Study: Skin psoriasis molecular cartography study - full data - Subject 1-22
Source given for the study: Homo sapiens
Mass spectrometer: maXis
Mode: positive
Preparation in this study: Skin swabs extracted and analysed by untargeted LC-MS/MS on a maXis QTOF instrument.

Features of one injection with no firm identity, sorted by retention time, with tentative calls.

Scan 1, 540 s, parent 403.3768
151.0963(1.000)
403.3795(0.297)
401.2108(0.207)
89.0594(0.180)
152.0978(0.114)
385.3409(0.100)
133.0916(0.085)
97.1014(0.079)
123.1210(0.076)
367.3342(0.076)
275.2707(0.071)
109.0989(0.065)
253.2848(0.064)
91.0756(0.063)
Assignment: C24H51O4+; most likely C24H50O4 as [M+H]+. No structure assigned. A better scan would help confirm this.
Possible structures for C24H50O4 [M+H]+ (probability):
2-[2-(2-octadecoxyethoxy)ethoxy]ethanol, CCCCCCCCCCCCCCCCCCOCCOCCOCCO, p=31%
1-[2-[2-(2-nonoxyethoxy)ethoxy]ethoxy]nonane, CCCCCCCCCOCCOCCOCCOCCCCCCCCC, p=3%
1-[2-[2-(2-hexoxyethoxy)ethoxy]ethoxy]dodecane, CCCCCCCCCCCCOCCOCCOCCOCCCCCC, p=3%
1-[2-[2-(2-octoxyethoxy)ethoxy]ethoxy]decane, CCCCCCCCCCOCCOCCOCCOCCCCCCCC, p=3%
not listed, p=60%
Peak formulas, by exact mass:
403.3795: precursor
151.0963: C6H15O4+
97.1014: C7H13+
91.0756: C4H11O2+

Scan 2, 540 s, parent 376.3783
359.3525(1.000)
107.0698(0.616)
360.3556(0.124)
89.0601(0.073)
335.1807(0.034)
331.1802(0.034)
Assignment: Mass differences fit NH3 to 359.3525. Small ions: 107.0698 C4H11O3+, 89.0601 C4H9O2+.

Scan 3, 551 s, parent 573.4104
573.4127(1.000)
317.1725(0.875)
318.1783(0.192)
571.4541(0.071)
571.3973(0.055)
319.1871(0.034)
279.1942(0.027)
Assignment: C33H58NaO6+; most likely C33H58O6 as [M+Na]+. No structure assigned.
Peak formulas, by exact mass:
573.4127: precursor
317.1725: C17H26NaO4+

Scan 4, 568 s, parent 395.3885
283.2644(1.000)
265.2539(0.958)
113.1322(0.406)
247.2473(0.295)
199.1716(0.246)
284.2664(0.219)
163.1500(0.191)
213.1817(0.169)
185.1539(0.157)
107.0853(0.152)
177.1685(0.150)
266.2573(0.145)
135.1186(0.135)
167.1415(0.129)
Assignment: Ion formula probably C26H51O2+.
Peak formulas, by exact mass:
283.2644: C18H35O2+
265.2539: C18H33O+
185.1539: C11H21O2+
113.1322: C8H17+
107.0853: C8H11+
